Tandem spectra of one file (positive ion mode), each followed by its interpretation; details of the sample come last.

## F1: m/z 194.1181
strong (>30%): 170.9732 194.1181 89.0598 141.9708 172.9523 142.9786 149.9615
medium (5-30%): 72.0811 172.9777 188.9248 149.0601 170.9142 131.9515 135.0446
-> Ion formula probably C11H16NO2+. A better scan would help confirm this. Much of the strong signal is not assigned to this ion. RT = 1.6 min

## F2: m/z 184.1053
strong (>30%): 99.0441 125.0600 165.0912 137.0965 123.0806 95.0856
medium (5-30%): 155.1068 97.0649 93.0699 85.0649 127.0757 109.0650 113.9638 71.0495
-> C10H15O3+; most likely C10H14O3 as [M+H]+. No structure assigned. What was isolated is the M+1 isotope of that ion. Confidence 0.79. RT = 1.6 min

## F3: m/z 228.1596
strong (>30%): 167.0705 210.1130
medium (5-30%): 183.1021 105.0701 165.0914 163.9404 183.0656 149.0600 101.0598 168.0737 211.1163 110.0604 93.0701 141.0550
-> Ion formula C12H22NO3+; adduct and structure open. Much of the strong signal is not assigned to this ion. RT = 1.7 min

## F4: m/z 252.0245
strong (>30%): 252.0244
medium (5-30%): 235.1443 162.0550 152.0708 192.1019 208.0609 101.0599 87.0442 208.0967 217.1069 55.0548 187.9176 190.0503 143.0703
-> Unassigned. RT = 1.9 min

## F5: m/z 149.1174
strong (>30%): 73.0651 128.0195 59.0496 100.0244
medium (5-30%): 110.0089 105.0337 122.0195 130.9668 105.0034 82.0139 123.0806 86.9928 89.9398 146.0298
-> C7H17O3+; most likely C7H16O3 as [M+H]+. No structure assigned. Much of the strong signal is not assigned to this ion. RT = 1.8 min

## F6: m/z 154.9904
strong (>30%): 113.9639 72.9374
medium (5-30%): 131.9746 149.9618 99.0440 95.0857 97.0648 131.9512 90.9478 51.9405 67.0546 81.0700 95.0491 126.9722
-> Reads as inorganic or metal-containing ion. Confidence 0.80. RT = 1.9 min

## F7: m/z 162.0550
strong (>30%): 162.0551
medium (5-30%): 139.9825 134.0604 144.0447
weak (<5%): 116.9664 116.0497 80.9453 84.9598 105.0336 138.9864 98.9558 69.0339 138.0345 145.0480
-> Ion formula C9H8NO2+; adduct and structure open. Possibly formed in the source. RT = 1.9 min

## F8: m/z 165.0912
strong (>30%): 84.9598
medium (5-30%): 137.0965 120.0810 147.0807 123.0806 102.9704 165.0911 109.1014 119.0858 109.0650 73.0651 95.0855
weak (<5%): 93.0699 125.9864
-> Neutral losses: H2O to 147.0807, CO to 137.0965, C2H2O to 123.0806. Fragments with one fitting formula: 137.0965 C9H13O+, 123.0806 C8H11O+, 120.0810 C8H10N+, 119.0858 C9H11+, 109.1014 C8H13+, 109.0650 C7H9O+, 95.0855 C7H11+, 73.0651 C4H9O+. Possible markers: 120.0810 (phenylalanine immonium). RT = 1.7 min

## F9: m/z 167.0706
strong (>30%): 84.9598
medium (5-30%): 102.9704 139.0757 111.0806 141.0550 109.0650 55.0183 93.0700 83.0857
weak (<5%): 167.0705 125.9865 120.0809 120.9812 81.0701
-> Ion formula C9H11O3+; adduct and structure open. Much of the strong signal is not assigned to this ion. RT = 2.0 min

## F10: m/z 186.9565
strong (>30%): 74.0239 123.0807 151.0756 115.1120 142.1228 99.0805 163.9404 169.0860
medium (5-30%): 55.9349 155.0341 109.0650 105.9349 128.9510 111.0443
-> Reads as iron adduct ion (FeC4H5NO4+). A better scan would help confirm this. Confidence 0.86. RT = 1.9 min

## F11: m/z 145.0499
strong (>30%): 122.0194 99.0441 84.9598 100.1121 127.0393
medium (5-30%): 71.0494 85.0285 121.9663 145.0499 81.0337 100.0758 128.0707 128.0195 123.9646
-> Ion formula probably C6H9O4+. Much of the strong signal is not assigned to this ion. RT = 1.6 min

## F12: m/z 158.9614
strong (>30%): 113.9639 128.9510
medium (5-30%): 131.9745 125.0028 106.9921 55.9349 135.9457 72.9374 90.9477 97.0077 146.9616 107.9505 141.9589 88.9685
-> Reads as inorganic or metal-containing ion. Confidence 0.80. RT = 1.7 min

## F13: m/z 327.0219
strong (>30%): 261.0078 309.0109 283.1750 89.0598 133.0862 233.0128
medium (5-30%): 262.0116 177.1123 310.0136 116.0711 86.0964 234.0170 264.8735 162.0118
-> [M+H]+ of C11H10N4O4S2; best candidate, uncertain: Hirudonucleodisulfide b, CSc1c(C(O)CO)sc2nc3[nH]c(=O)[nH]c(=O)c3nc12. Class: Pteridines and derivatives. Confidence 0.60. RT = 1.9 min.
Peak assignments: 162.0118 C7H4N3S+ | 233.0128 C9H5N4O2S+ (loss of C2H6O2S) | 309.0109 C11H9N4O3S2+ (loss of H2O)
Possible structures for C11H10N4O4S2 [M+H]+ (probability): Hirudonucleodisulfide b, CSc1c(C(O)CO)sc2nc3[nH]c(=O)[nH]c(=O)c3nc12, p=60% | none of these, p=40%

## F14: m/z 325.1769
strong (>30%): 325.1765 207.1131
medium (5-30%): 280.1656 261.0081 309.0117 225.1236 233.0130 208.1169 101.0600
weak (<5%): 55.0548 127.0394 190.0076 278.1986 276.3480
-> Ion formula probably C16H25N2O5+. A better scan would help confirm this. RT = 2.0 min

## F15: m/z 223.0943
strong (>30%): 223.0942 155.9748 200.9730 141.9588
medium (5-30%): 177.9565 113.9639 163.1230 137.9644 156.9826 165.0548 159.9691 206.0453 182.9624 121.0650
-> Ion formula probably C10H16NaO4+. A better scan would help confirm this. Much of the strong signal is not assigned to this ion. RT = 1.9 min

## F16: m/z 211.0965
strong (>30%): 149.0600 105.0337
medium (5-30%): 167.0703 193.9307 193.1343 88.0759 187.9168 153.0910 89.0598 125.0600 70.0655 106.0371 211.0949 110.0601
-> C11H15O4+; most likely C11H14O4 as [M+H]+. No structure assigned. Confidence 0.83. RT = 1.8 min.
Peak assignments: 89.0598 C4H9O2+ | 105.0337 C7H5O+ | 125.0600 C7H9O2+ (loss of C4H6O2) | 149.0600 C9H9O2+ (loss of C2H6O2) | 153.0910 C9H13O2+ (loss of C2H2O2) | 167.0703 C9H11O3+ (loss of C2H4O) | 211.0949 precursor
Possible structures for C11H14O4 [M+H]+ (probability): 2-(2-Hydroxyethoxy)ethyl benzoate, O=C(OCCOCCO)c1ccccc1, p=38% | none of these, p=62%

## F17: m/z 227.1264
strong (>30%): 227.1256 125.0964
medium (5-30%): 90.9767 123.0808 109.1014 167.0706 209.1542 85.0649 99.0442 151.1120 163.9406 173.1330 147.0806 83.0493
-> Fragments with one fitting formula: 151.1120 C10H15O+, 125.0964 C8H13O+, 123.0808 C8H11O+, 109.1014 C8H13+, 99.0442 C5H7O2+, 85.0649 C5H9O+, 83.0493 C5H7O+. RT = 1.9 min

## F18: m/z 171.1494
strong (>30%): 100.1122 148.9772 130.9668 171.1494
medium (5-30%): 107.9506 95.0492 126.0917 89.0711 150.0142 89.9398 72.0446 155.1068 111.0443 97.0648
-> Ion formula probably C9H19N2O+. Much of the strong signal is not assigned to this ion. RT = 1.6 min

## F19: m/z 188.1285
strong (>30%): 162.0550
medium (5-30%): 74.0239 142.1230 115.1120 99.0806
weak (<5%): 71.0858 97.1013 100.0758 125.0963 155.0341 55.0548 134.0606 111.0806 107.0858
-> Ion formula C9H18NO3+; adduct and structure open. Much of the strong signal is not assigned to this ion. RT = 1.9 min

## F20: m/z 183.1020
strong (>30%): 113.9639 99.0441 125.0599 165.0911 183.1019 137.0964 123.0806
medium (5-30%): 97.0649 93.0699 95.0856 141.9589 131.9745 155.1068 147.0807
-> C10H15O3+; most likely C10H14O3 as [M+H]+. No structure assigned. Confidence 0.85. RT = 1.7 min.
Peak assignments: 93.0699 C7H9+ (loss of C3H6O3) | 95.0856 C7H11+ (loss of C3H4O3) | 97.0649 C6H9O+ (loss of C4H6O2) | 99.0441 C5H7O2+ (loss of C5H8O) | 123.0806 C8H11O+ (loss of C2H4O2) | 125.0599 C7H9O2+ (loss of C3H6O) | 137.0964 C9H13O+ (loss of CH2O2) | 147.0807 C10H11O+ (loss of 2 H2O) | 155.1068 C9H15O2+ (loss of CO) | 165.0911 C10H13O2+ (loss of H2O) | 183.1019 precursor

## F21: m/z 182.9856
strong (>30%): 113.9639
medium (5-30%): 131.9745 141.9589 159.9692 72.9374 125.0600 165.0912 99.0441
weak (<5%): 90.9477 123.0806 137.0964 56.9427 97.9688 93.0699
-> Reads as inorganic or metal-containing ion. Confidence 0.80. RT = 2.0 min

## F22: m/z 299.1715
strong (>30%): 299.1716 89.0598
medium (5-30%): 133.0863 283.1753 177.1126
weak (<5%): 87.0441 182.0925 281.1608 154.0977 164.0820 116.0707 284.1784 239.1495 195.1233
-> Ion formula probably C13H23N4O4+. This spectrum alone may not be enough to confirm it. Confidence 0.64. RT = 2.0 min.
Peak assignments: 87.0441 C4H7O2+ | 89.0598 C4H9O2+ | 133.0863 C6H13O3+ | 154.0977 C7H12N3O+ | 164.0820 C8H10N3O+ | 177.1126 C8H17O4+ | 182.0925 C8H12N3O2+ | 281.1608 C13H21N4O3+ (loss of H2O) | 299.1716 precursor

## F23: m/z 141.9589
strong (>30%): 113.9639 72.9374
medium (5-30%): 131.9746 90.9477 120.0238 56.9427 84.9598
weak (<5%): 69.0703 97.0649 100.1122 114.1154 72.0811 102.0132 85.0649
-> Reads as inorganic or metal-containing ion. Confidence 0.80. RT = 2.0 min

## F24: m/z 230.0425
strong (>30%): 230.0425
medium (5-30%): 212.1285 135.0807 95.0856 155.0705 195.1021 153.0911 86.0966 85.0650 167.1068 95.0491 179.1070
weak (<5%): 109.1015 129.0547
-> Ion formula C10H9NNaO4+; adduct and structure open. This ion alone may not settle the call. RT = 1.9 min

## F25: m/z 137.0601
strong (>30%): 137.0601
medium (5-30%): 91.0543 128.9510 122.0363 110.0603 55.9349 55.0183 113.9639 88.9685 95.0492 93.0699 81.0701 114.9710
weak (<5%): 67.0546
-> Ion formula C8H9O2+; adduct and structure open. RT = 2.0 min

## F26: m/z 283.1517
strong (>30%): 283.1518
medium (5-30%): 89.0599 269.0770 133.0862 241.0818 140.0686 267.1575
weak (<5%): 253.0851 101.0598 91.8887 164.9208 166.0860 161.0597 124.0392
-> Ion formula probably C13H24NaO5+. A better scan would help confirm this. RT = 2.0 min

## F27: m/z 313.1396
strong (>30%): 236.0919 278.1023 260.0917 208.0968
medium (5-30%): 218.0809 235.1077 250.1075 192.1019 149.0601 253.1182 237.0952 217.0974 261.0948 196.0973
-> C14H21N2O6+; most likely C14H20N2O6 as [M+H]+. No structure assigned. Confidence 0.82. RT = 1.9 min.
Peak assignments: 149.0601 C9H9O2+ | 192.1019 C11H14NO2+ | 196.0973 C10H14NO3+ | 208.0968 C11H14NO3+ | 217.0974 C12H13N2O2+ (loss of C2H8O4) | 218.0809 C12H12NO3+ (loss of C2H9NO3) | 235.1077 C12H15N2O3+ (loss of C2H6O3) | 236.0919 C12H14NO4+ (loss of C2H7NO2) | 250.1075 C13H16NO4+ (loss of CH5NO2) | 253.1182 C12H17N2O4+ (loss of C2H4O2) | 260.0917 C14H14NO4+ (loss of 2 H2O + NH3) | 278.1023 C14H16NO5+ (loss of H2O + NH3)

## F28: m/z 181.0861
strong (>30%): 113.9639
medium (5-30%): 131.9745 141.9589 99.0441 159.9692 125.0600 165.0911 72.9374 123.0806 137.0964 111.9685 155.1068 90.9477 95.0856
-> Ion formula C10H13O3+; adduct and structure open. Much of the strong signal is not assigned to this ion. RT = 1.6 min

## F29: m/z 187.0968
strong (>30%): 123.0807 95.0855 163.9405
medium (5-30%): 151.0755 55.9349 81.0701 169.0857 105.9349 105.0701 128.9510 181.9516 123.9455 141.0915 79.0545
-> Ion formula C9H15O4+; adduct and structure open. A better scan would help confirm this. Confidence 0.98. RT = 1.7 min.
Peak assignments: 79.0545 C6H7+ | 81.0701 C6H9+ | 95.0855 C7H11+ (loss of C2H4O4) | 105.0701 C8H9+ (loss of CH6O4) | 123.0807 C8H11O+ (loss of CH2O2 + H2O) | 141.0915 C8H13O2+ (loss of CH2O2) | 151.0755 C9H11O2+ (loss of 2 H2O) | 169.0857 C9H13O3+ (loss of H2O)

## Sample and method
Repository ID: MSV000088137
